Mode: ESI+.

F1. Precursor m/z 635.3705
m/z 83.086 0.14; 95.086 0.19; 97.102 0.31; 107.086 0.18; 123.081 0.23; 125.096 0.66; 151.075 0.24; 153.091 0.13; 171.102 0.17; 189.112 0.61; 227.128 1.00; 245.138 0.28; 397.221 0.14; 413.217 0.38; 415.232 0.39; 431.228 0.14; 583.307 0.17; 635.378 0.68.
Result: By mass alone: 107.086 C8H11+, 97.102 C7H13+, 95.086 C7H11+, 83.086 C6H11+. Ranked ion formulas (unconfirmed): C35H56O8P+ 0.39. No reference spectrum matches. tR 264 s.

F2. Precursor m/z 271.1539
m/z 81.070 0.32 (C6H9+); 83.086 0.33 (C6H11+); 91.055 0.28 (C7H7+); 93.070 0.36 (C7H9+); 95.086 0.24 (C7H11+); 99.008 0.36 (C4H3O3+); 107.049 0.19 (C7H7O+); 107.086 0.23 (C8H11+); 109.029 0.27 (C6H5O2+); 109.101 0.24 (C8H13+); 119.086 0.27 (C9H11+); 133.101 1.00; 151.112 0.55 (C10H15O+); 161.096 0.86 (C11H13O+); 179.106 0.49 (C11H15O2+ loss of C3H8O3); 189.091 0.53 (C12H13O2+ loss of C2H10O3); 207.101 0.26 (C12H15O3+ loss of C2H8O2); 225.112 0.62 (C12H17O4+ loss of C2H6O).
Result: A weak lead: FA 12:3;O3 ethyl ester, C14H22O5, [M+H]+. Estimated probability 0.51. tR 265 s.

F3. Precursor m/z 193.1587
m/z 81.070 0.09 (C6H9+); 91.055 0.04 (C7H7+); 93.070 0.53 (C7H9+); 94.074 0.04; 95.086 0.05 (C7H11+ loss of C6H10O); 105.070 0.08 (C8H9+ loss of C5H12O); 107.086 0.15 (C8H11+ loss of C5H10O); 119.086 0.12 (C9H11+ loss of C4H10O); 133.101 0.11; 135.044 0.04; 135.081 0.04; 135.117 1.00 (C10H15+ loss of C3H6O); 136.120 0.12; 147.117 0.06 (C11H15+ loss of C2H6O); 161.060 0.05; 175.148 0.26 (C13H19+ loss of H2O); 176.151 0.05; 193.158 0.06 (C13H21O+ (precursor)).
Result: Likely formula C13H20O ([M+H]+, ion C13H21O+). Estimated probability 0.79. tR 267 s.
Possible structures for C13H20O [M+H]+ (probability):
- 0.05 Ionone, CC(=O)C=CC1C(C)=CCCC1(C)C
- 0.05 1-(3-methyl-6-prop-1-en-2-ylcyclohex-2-en-1-yl)propan-2-one, C=C(C)C1CCC(C)=CC1CC(C)=O
- 0.04 pseudoionone, CC(=O)C=CC=C(C)CCC=C(C)C
- 0.86 not listed

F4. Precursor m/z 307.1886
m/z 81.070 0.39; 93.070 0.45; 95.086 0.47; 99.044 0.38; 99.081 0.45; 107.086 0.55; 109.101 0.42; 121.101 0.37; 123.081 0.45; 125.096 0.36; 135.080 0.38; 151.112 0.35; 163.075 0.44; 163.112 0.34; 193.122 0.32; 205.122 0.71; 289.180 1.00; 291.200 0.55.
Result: Mass differences fit H2O to 289.180. By mass alone: 109.101 C8H13+, 107.086 C8H11+, 99.081 C6H11O+, 99.044 C5H7O2+, 95.086 C7H11+, 93.070 C7H9+, 81.070 C6H9+. Formula: undetermined. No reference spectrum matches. tR 267 s.

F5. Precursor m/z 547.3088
m/z 83.086 0.63 (C6H11+); 97.102 0.62 (C7H13+); 107.086 0.27 (C8H11+); 111.081 0.44 (C7H11O+); 125.096 1.00; 129.091 0.23 (C7H13O2+); 143.070 0.44 (C7H11O3+); 175.096 0.63 (C8H15O4+); 189.112 1.00 (C9H17O4+); 213.112 0.56 (C11H17O4+); 227.127 0.98 (C12H19O4+); 245.138 0.51 (C12H21O5+); 341.195 0.33 (C18H29O6+); 355.211 0.25 (C19H31O6+); 359.206 0.26 (C18H31O7+); 369.228 0.27 (C20H33O6+); 511.289 0.30 (C27H43O9+ loss of 2 H2O); 529.300 0.27 (C27H45O10+ loss of H2O).
Result: Ion formula probably C27H47O11+. tR 268 s.

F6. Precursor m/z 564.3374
m/z 83.086 0.46 (C6H11+); 97.102 0.53 (C7H13+); 111.081 0.32 (C7H11O+); 125.096 0.86; 143.070 0.33 (C7H11O3+); 175.096 0.50 (C8H15O4+); 189.112 0.83 (C9H17O4+); 213.112 0.51 (C11H17O4+); 227.127 1.00 (C12H19O4+); 245.138 0.54 (C12H21O5+); 341.195 0.36 (C18H29O6+); 355.211 0.26 (C19H31O6+); 359.206 0.34 (C18H31O7+); 369.228 0.28 (C20H33O6+); 373.222 0.32 (C19H33O7+); 387.244 0.26; 511.289 0.41 (C27H43O9+ loss of 2 H2O + NH3); 529.300 0.41 (C27H45O10+ loss of H2O + NH3).
Result: Ion formula probably C27H50NO11+. tR 268 s.

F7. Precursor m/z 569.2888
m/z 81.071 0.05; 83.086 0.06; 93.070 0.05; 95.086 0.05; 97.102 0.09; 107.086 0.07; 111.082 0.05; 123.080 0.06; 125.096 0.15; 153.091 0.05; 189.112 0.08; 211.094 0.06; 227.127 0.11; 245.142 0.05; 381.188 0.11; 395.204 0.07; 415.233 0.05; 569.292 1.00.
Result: By mass alone: 107.086 C8H11+, 97.102 C7H13+, 95.086 C7H11+, 93.070 C7H9+, 83.086 C6H11+, 81.071 C6H9+. Formula: undetermined. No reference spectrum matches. tR 268 s.

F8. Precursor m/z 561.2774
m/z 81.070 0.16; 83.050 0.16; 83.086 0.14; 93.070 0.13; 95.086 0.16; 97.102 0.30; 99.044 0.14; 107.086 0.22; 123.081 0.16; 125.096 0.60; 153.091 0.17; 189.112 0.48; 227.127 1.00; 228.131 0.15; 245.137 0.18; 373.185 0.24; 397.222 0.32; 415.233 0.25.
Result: By mass alone: 107.086 C8H11+, 99.044 C5H7O2+, 97.102 C7H13+, 95.086 C7H11+, 93.070 C7H9+, 83.086 C6H11+, 83.050 C5H7O+, 81.070 C6H9+. Formula: undetermined. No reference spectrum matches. tR 269 s.

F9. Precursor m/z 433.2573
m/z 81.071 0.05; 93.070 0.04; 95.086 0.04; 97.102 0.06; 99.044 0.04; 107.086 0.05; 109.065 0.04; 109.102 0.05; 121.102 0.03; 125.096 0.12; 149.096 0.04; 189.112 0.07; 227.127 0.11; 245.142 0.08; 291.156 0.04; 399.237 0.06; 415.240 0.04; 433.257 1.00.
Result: By mass alone: 109.102 C8H13+, 109.065 C7H9O+, 107.086 C8H11+, 99.044 C5H7O2+, 97.102 C7H13+, 95.086 C7H11+, 93.070 C7H9+, 81.071 C6H9+. Formula: undetermined. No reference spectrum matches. tR 269 s.

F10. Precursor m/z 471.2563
m/z 81.070 0.11 (C6H9+); 93.070 0.17 (C7H9+); 95.086 0.17 (C7H11+); 97.102 0.18 (C7H13+); 99.044 0.14 (C5H7O2+); 107.086 0.21 (C8H11+); 109.101 0.12 (C8H13+); 121.101 0.12; 123.081 0.10; 125.096 0.35; 135.117 0.18 (C10H15+); 145.101 0.12 (C11H13+); 163.112 0.34 (C11H15O+); 189.112 0.21 (C9H17O4+); 227.127 1.00 (C12H19O4+); 228.131 0.13; 245.138 0.24 (C12H21O5+); 453.248 0.23 (C24H37O8+ loss of H2O).
Result: Likely formula C24H38O9 ([M+H]+, ion C24H39O9+). Estimated probability 0.82. tR 269 s.

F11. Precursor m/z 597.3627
m/z 81.070 0.07 (C6H9+); 93.070 0.07 (C7H9+); 95.086 0.07 (C7H11+); 97.102 0.10 (C7H13+); 99.044 0.06 (C5H7O2+); 107.086 0.09 (C8H11+); 109.065 0.06 (C7H9O+); 109.102 0.07 (C8H13+); 123.080 0.07; 125.096 0.21; 135.080 0.07; 139.075 0.08 (C8H11O2+); 167.070 0.07 (C9H11O3+); 189.112 0.13 (C9H17O4+); 227.127 0.18 (C12H19O4+); 353.229 0.17; 409.258 0.18 (C23H37O6+); 597.363 1.00 (C32H53O10+ (precursor)).
Result: Ion formula probably C32H53O10+. This ion alone may not settle the call. Estimated probability 0.60. tR 269 s.

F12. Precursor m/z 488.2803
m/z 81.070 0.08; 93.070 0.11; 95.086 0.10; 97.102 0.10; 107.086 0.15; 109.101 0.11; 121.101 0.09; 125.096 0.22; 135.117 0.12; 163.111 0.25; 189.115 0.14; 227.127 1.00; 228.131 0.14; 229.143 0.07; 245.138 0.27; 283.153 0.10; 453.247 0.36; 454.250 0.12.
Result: By mass alone: 135.117 C10H15+, 109.101 C8H13+, 107.086 C8H11+, 97.102 C7H13+, 95.086 C7H11+, 93.070 C7H9+, 81.070 C6H9+. Formula: undetermined. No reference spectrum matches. tR 269 s.

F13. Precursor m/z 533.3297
m/z 83.086 0.62 (C6H11+); 97.102 0.63 (C7H13+); 107.086 0.27 (C8H11+); 111.081 0.36 (C7H11O+); 125.096 1.00; 129.091 0.27 (C7H13O2+); 143.107 0.23 (C8H15O2+); 175.096 0.48 (C8H15O4+); 184.073 0.29 (C9H12O4+•); 189.112 0.68 (C9H17O4+); 217.143 0.31 (C11H21O4+); 227.127 0.28 (C12H19O4+); 245.138 0.31 (C12H21O5+); 355.211 0.30 (C19H31O6+); 373.222 0.50 (C19H33O7+); 387.237 0.36 (C20H35O7+); 497.310 0.17 (C27H45O8+ loss of 2 H2O); 515.322 0.20 (C27H47O9+ loss of H2O).
Result: Ion formula probably C27H49O10+. tR 270 s.

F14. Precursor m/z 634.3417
m/z 83.085 0.11 (C6H11+); 97.102 0.24 (C7H13+); 107.086 0.12 (C8H11+); 111.081 0.11 (C7H11O+); 125.096 0.47; 139.075 0.41 (C8H11O2+); 167.070 0.31 (C9H11O3+); 171.102 0.11 (C9H15O3+); 189.112 0.47 (C9H17O4+); 213.112 0.12 (C11H17O4+); 227.127 1.00 (C12H19O4+); 228.131 0.12; 245.138 0.20 (C12H21O5+); 397.222 0.15 (C21H33O7+); 411.200 0.29 (C21H31O8+); 415.232 0.34 (C21H35O8+); 429.209 0.13; 581.292 0.17.
Result: Ion formula probably C30H52NO13+. Estimated probability 0.69. tR 270 s.

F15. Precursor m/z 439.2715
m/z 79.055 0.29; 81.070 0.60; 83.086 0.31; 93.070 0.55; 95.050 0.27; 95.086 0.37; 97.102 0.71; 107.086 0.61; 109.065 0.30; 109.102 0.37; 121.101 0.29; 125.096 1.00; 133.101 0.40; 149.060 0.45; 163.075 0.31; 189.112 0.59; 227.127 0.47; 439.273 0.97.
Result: Ranked ion formulas (unconfirmed): C21H43O7S+ 0.75. If right, neutral C21H42O7S, [M+H]+. Assuming C21H43O7S+: peaks explained: 227.127 C12H19O4+, 189.112 C9H17O4+, 163.075 C10H11O2+, 149.060 C9H9O2+, 109.102 C8H13+, 109.065 C7H9O+, 107.086 C8H11+, 97.102 C7H13+, 95.086 C7H11+, 95.050 C6H7O+, 93.070 C7H9+, 83.086 C6H11+, 81.070 C6H9+, 79.055 C6H7+. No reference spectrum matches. tR 270 s.

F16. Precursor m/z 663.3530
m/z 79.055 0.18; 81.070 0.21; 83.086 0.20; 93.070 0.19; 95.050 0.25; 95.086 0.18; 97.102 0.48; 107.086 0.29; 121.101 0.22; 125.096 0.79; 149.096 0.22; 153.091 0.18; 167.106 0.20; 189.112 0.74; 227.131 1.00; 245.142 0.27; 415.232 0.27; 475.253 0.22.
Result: By mass alone: 107.086 C8H11+, 97.102 C7H13+, 95.086 C7H11+, 95.050 C6H7O+, 93.070 C7H9+, 83.086 C6H11+, 81.070 C6H9+, 79.055 C6H7+. Formula: undetermined. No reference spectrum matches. tR 271 s.

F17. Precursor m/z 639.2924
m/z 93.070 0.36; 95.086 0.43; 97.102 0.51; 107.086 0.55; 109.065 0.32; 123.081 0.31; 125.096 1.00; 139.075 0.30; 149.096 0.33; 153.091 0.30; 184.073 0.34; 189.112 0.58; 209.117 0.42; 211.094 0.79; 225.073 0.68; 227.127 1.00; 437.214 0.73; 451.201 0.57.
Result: By mass alone: 109.065 C7H9O+, 107.086 C8H11+, 97.102 C7H13+, 95.086 C7H11+, 93.070 C7H9+. Ranked ion formulas (unconfirmed): C37H44NaO8+ 0.12. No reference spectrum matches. tR 271 s.

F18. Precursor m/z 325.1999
m/z 81.070 0.76 (C6H9+); 93.070 0.61 (C7H9+); 95.086 1.00 (C7H11+); 97.065 0.46 (C6H9O+); 99.081 0.79 (C6H11O+); 107.086 0.83 (C8H11+); 109.065 0.46 (C7H9O+); 109.101 0.70 (C8H13+); 121.103 0.48; 123.081 0.66; 125.096 0.58; 137.096 0.52 (C9H13O+); 167.107 0.48 (C10H15O2+); 191.107 0.46 (C12H15O2+); 209.120 0.50; 289.180 0.67 (C18H25O3+ loss of 2 H2O); 291.194 0.56; 307.195 0.52.
Result: A weak lead: FA 18:4;O3, C18H28O5, [M+H]+. Estimated probability 0.51. tR 271 s.

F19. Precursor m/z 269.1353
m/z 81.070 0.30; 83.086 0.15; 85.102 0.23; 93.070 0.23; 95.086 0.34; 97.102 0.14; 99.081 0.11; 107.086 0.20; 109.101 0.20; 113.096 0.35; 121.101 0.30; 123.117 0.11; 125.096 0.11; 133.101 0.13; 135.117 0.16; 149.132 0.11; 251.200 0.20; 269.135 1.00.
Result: By mass alone: 123.117 C9H15+, 113.096 C7H13O+, 109.101 C8H13+, 107.086 C8H11+, 99.081 C6H11O+, 97.102 C7H13+, 95.086 C7H11+, 93.070 C7H9+, 85.102 C6H13+, 83.086 C6H11+, 81.070 C6H9+. Formula: undetermined. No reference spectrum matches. tR 271 s.

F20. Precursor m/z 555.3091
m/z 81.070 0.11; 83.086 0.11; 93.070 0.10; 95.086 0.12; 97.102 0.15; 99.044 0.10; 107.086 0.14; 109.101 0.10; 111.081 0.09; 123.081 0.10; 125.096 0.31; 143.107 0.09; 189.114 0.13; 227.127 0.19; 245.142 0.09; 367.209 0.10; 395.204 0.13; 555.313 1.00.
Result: By mass alone: 111.081 C7H11O+, 109.101 C8H13+, 107.086 C8H11+, 99.044 C5H7O2+, 97.102 C7H13+, 95.086 C7H11+, 93.070 C7H9+, 83.086 C6H11+, 81.070 C6H9+. Ranked ion formulas (unconfirmed): C28H47N2O7S+ 0.12. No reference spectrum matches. tR 272 s.

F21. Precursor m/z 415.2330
m/z 79.055 0.14 (C6H7+); 81.070 0.18 (C6H9+); 83.086 0.18 (C6H11+); 93.070 0.22 (C7H9+); 95.086 0.19 (C7H11+); 97.102 0.66 (C7H13+); 99.045 0.18 (C5H7O2+); 107.086 0.30 (C8H11+); 109.101 0.20 (C8H13+); 121.101 0.14; 123.081 0.15; 125.096 1.00; 135.080 0.15; 167.070 0.18 (C9H11O3+); 189.112 0.52 (C9H17O4+); 227.127 0.39 (C12H19O4+); 253.179 0.24 (C15H25O3+); 335.221 0.44 (C20H31O4+ loss of CH4O4).
Result: Likely formula C21H34O8 ([M+H]+, ion C21H35O8+). This scan alone may not settle the call. Estimated probability 0.71. tR 272 s.

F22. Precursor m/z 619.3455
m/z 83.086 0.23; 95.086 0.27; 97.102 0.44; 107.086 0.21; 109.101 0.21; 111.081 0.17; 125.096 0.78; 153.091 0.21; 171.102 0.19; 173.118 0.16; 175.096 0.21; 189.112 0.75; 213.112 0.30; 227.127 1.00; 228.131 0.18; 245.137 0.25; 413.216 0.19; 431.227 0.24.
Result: By mass alone: 173.118 C9H17O3+, 111.081 C7H11O+, 109.101 C8H13+, 107.086 C8H11+, 97.102 C7H13+, 95.086 C7H11+, 83.086 C6H11+. Ranked ion formulas (unconfirmed): C34H51O10+ 0.28. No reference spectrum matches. tR 272 s.

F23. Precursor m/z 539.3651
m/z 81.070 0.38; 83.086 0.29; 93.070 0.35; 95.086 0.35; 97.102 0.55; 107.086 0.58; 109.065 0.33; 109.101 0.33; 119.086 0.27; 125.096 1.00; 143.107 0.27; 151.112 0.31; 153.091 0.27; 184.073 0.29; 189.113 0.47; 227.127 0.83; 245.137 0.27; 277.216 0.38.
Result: By mass alone: 119.086 C9H11+, 109.101 C8H13+, 109.065 C7H9O+, 107.086 C8H11+, 97.102 C7H13+, 95.086 C7H11+, 93.070 C7H9+, 83.086 C6H11+, 81.070 C6H9+. Formula: undetermined. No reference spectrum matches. tR 273 s.

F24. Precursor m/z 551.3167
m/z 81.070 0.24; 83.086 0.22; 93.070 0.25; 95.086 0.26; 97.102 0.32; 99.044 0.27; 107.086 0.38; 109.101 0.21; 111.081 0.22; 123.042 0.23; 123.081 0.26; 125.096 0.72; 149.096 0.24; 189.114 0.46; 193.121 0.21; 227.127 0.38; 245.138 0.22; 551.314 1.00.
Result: By mass alone: 111.081 C7H11O+, 109.101 C8H13+, 107.086 C8H11+, 99.044 C5H7O2+, 97.102 C7H13+, 95.086 C7H11+, 93.070 C7H9+, 83.086 C6H11+, 81.070 C6H9+. Formula: undetermined. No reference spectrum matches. tR 273 s.

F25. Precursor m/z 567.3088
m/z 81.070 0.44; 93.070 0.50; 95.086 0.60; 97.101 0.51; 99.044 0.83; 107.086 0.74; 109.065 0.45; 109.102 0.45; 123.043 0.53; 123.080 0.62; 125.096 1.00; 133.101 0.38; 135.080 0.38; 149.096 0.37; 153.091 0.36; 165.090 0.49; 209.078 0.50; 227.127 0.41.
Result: By mass alone: 109.102 C8H13+, 109.065 C7H9O+, 107.086 C8H11+, 99.044 C5H7O2+, 97.101 C7H13+, 95.086 C7H11+, 93.070 C7H9+, 81.070 C6H9+. Formula: undetermined. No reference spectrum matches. tR 273 s.

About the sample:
Source given for the study: drinking fountain
Acquired on: Q Exactive
Preparation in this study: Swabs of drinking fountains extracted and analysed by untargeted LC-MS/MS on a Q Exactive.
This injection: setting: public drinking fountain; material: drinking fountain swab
Title: Wide MS Course Human Habitat Group 5
Accession: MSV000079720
